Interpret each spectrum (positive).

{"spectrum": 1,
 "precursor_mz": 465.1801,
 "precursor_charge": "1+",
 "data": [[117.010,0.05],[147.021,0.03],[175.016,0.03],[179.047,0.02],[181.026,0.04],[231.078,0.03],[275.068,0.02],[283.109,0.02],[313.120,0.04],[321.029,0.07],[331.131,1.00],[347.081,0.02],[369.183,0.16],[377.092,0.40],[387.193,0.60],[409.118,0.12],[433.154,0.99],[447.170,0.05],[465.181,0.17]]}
Mass differences fit CH4O to 433.154, C4H8 to 409.118. Candidate ion formulas, none certain: C20H35O8P2+ 0.62. The first would be C20H34O8P2 as [M+H]+. Under C20H35O8P2+: main product ions: 447.170 C20H33O7P2+, 433.154 C19H31O7P2+, 409.118 C16H27O8P2+, 377.092 C15H23O7P2+, 369.183 C19H30O5P+, 321.029 C11H15O7P2+, 313.120 C15H22O5P+, 181.026 C5H10O5P+. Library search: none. Retention 4.5 min.

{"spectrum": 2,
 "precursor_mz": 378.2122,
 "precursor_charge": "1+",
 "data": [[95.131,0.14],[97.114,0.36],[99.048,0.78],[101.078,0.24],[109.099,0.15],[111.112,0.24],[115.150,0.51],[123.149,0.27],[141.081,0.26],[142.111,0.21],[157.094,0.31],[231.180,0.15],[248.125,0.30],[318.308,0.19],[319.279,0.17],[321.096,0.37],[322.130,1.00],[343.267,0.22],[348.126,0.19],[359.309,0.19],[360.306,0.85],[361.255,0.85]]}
No formula scored well. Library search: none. Retention 4.4 min.

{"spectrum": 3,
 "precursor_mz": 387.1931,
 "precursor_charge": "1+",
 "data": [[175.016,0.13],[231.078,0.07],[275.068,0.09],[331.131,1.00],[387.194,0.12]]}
Mass differences fit C4H8 to 331.131. Candidate ion formulas, none certain: C19H32O6P+ 0.44. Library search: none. Retention 4.9 min.

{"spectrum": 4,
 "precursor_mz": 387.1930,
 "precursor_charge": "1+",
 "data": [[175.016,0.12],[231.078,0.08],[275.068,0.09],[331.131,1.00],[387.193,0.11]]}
Mass differences fit C4H8 to 331.131. Candidate ion formulas, none certain: C19H32O6P+ 0.55. Under C19H32O6P+: fragment formulas: 331.131 C15H24O6P+, 275.068 C11H16O6P+, 231.078 C10H16O4P+, 175.016 C6H8O4P+. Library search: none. Retention 4.7 min.

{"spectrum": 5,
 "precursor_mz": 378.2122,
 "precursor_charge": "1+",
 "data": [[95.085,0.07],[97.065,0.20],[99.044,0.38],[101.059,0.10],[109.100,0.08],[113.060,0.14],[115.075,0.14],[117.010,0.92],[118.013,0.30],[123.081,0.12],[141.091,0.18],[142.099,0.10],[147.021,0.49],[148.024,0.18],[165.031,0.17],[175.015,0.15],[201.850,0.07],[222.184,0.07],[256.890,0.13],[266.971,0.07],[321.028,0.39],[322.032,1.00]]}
Small ions: 123.081 C8H11O+, 115.075 C6H11O2+, 113.060 C6H9O2+, 99.044 C5H7O2+, 97.065 C6H9O+, 95.085 C7H11+. No formula scored well. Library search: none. Retention 4.4 min.

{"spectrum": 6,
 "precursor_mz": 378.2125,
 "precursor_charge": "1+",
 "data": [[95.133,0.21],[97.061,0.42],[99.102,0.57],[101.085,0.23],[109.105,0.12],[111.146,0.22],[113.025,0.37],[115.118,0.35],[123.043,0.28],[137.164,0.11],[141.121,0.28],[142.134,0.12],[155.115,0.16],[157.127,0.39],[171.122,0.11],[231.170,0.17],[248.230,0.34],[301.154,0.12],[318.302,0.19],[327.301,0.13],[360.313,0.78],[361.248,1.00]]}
Small ions: 142.134 C7H16N3+. No formula scored well. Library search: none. Retention 4.7 min.

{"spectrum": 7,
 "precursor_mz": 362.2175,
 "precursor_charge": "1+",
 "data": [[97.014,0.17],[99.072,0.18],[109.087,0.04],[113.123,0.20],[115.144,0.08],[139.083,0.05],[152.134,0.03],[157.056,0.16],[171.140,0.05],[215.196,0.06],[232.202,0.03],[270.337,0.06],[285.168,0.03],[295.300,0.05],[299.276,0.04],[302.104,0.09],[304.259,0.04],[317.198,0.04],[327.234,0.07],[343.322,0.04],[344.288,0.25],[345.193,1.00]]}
The ion is C17H32NO7+. This scan alone may not settle the call. Retention 4.7 min.

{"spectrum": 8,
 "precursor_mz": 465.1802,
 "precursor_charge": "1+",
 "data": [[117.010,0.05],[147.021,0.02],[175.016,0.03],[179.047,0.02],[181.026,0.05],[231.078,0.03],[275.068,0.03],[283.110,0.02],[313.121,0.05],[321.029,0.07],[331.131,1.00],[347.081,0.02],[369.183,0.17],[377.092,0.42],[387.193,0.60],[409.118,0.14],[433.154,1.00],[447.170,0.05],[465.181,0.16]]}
Mass differences fit CH4O to 433.154, C4H8 to 409.118. Candidate ion formulas, none certain: C20H35O8P2+ 0.55. The first would be C20H34O8P2 as [M+H]+. Under C20H35O8P2+: fragment formulas: 447.170 C20H33O7P2+, 433.154 C19H31O7P2+, 409.118 C16H27O8P2+, 377.092 C15H23O7P2+, 369.183 C19H30O5P+, 321.029 C11H15O7P2+, 313.121 C15H22O5P+, 181.026 C5H10O5P+. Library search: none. Retention 4.4 min.

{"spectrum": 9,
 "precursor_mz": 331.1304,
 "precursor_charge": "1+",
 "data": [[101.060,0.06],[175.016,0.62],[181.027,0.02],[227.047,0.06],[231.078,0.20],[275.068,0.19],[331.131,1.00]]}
Best ion formula, uncertain: C15H24O6P+. Retention 4.5 min.
Fragment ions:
- 101.060 C5H9O2+
- 175.016 C6H8O4P+
- 227.047 C10H12O4P+
- 231.078 C10H16O4P+
- 275.068 C11H16O6P+ (C4H8 lost)
- 331.131 precursor
Chance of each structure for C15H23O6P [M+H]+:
- CCCCOP(=O)(OCC1(CO)COC1)Oc1ccccc1 (in silico) (0.15)
- something else (0.85)

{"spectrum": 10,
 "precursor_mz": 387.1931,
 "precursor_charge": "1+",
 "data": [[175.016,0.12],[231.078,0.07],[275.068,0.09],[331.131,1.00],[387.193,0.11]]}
Mass differences fit C4H8 to 331.131. Candidate ion formulas, none certain: C19H32O6P+ 0.49. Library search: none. Retention 4.4 min.

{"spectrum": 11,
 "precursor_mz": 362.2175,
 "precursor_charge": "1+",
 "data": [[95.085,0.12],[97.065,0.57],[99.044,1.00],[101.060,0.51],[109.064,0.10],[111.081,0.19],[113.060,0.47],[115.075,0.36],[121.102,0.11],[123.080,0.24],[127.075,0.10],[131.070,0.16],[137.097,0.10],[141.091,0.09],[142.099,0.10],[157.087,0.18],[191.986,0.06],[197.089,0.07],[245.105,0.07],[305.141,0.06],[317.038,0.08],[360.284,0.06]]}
Likely formula C17H28O7 ([M+NH4]+, ion C17H32NO7+). Retention 4.5 min.
Fragment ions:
- 95.085 C7H11+
- 97.065 C6H9O+
- 99.044 C5H7O2+
- 101.060 C5H9O2+
- 109.064 C7H9O+
- 111.081 C7H11O+
- 113.060 C6H9O2+
- 115.075 C6H11O2+
- 121.102 C9H13+
- 123.080 C8H11O+
- 127.075 C7H11O2+
- 131.070 C6H11O3+
- 141.091 C8H13O2+
- 157.087 C8H13O3+

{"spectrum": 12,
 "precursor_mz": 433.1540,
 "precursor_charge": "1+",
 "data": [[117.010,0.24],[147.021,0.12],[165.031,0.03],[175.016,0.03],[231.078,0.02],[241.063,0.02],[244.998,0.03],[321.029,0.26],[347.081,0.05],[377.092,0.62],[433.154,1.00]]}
Best ion formula, uncertain: C19H31O7P2+. Retention 4.4 min.
Fragment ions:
- 147.021 C5H8O3P+
- 165.031 C5H10O4P+
- 175.016 C6H8O4P+
- 244.998 C5H11O7P2+
- 321.029 C11H15O7P2+
- 347.081 C14H21O6P2+ (C5H10O lost)
- 377.092 C15H23O7P2+ (C4H8 lost)
- 433.154 precursor
Chance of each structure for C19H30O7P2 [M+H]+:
- CC(C)(C)c1ccc(OP2(=O)OCC3(COP(=O)(O)C3)CO2)c(C(C)(C)C)c1 (in silico) (0.16)
- something else (0.84)

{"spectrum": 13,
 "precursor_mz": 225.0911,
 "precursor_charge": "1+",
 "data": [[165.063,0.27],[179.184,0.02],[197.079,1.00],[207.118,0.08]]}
The ion is C15H13O2+. This scan alone may not settle the call. Much of the strong signal is not assigned to this ion. Retention 4.4 min.

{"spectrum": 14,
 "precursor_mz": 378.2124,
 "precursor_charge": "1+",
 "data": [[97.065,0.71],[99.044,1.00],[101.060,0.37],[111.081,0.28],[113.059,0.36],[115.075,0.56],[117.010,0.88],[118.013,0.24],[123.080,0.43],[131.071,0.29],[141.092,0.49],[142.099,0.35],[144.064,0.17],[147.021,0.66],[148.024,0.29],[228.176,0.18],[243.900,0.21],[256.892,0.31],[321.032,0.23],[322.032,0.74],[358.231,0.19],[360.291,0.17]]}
Small ions: 131.071 C6H11O3+, 123.080 C8H11O+, 115.075 C6H11O2+, 111.081 C7H11O+, 101.060 C5H9O2+, 99.044 C5H7O2+, 97.065 C6H9O+. No formula scored well. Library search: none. Retention 4.6 min.

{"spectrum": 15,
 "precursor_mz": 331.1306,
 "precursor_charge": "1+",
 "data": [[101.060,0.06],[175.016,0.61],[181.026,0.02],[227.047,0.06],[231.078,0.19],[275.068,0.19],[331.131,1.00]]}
Best ion formula, uncertain: C15H24O6P+. Retention 4.7 min.
Fragment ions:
- 101.060 C5H9O2+
- 175.016 C6H8O4P+
- 227.047 C10H12O4P+
- 231.078 C10H16O4P+
- 275.068 C11H16O6P+ (C4H8 lost)
- 331.131 precursor
Chance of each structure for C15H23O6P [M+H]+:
- CCCCOP(=O)(OCC1(CO)COC1)Oc1ccccc1 (in silico) (0.15)
- something else (0.85)

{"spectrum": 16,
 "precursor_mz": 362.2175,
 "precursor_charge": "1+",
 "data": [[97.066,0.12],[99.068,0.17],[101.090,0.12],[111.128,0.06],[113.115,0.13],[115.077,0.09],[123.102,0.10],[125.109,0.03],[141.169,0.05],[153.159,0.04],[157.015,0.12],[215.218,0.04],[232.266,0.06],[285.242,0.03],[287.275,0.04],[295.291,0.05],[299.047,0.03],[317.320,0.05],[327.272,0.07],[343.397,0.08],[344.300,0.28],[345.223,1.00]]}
The ion is C17H32NO7+. This scan alone may not settle the call. Much of the strong signal is not assigned to this ion. Retention 4.5 min.

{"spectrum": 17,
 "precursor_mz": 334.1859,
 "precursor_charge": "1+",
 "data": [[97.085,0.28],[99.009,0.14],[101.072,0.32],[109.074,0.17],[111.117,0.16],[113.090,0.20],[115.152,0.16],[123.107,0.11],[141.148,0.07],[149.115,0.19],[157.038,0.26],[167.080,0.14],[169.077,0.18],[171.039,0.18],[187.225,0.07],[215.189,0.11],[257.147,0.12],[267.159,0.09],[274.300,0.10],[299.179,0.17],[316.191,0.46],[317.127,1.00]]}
The ion is C15H28NO7+. This scan alone may not settle the call. Much of the strong signal is not assigned to this ion. Retention 4.5 min.

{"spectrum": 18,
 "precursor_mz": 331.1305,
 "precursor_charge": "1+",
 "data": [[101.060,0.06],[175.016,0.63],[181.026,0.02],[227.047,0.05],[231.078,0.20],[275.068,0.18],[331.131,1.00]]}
Best ion formula, uncertain: C15H24O6P+. Retention 4.8 min.
Fragment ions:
- 101.060 C5H9O2+
- 175.016 C6H8O4P+
- 227.047 C10H12O4P+
- 231.078 C10H16O4P+
- 275.068 C11H16O6P+ (C4H8 lost)
- 331.131 precursor
Chance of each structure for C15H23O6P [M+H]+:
- CCCCOP(=O)(OCC1(CO)COC1)Oc1ccccc1 (in silico) (0.15)
- something else (0.85)

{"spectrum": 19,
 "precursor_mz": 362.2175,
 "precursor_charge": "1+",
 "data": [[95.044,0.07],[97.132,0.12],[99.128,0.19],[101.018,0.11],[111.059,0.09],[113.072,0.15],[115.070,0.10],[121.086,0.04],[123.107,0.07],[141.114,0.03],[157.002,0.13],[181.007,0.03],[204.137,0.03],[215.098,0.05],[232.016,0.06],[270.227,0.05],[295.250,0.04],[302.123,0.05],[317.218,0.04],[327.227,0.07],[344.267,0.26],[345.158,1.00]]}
The ion is C17H32NO7+. This scan alone may not settle the call. Much of the strong signal is not assigned to this ion. Retention 4.8 min.

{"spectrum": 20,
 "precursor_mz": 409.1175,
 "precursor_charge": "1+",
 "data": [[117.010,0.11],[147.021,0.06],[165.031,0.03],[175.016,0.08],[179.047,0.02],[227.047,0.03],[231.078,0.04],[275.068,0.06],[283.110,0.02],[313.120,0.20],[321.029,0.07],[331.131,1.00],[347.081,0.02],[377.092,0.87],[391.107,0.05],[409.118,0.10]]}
Reads as metal adduct ion. Retention 4.4 min.

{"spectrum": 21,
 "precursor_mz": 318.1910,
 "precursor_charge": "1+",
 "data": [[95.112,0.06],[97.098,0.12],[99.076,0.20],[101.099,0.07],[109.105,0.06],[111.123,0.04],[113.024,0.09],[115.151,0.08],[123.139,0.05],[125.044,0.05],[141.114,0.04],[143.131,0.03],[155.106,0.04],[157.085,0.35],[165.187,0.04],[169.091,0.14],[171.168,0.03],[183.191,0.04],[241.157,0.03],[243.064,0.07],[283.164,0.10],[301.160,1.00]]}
The ion is C15H28NO6+. This scan alone may not settle the call. Retention 4.3 min.

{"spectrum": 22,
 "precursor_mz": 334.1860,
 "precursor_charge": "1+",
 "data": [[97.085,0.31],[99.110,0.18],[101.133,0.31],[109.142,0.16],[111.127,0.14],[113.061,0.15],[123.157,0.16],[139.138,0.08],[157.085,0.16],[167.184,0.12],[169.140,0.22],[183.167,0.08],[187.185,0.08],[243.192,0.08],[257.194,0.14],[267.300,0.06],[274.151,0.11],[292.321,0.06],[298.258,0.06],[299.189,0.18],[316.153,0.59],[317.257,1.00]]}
The ion is C15H28NO7+. This scan alone may not settle the call. Retention 4.3 min.

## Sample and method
Instrument: LTQ Velos ETD
Method: LC-MS/MS lipidomics, positive mode
Run type: pooled QC
Project: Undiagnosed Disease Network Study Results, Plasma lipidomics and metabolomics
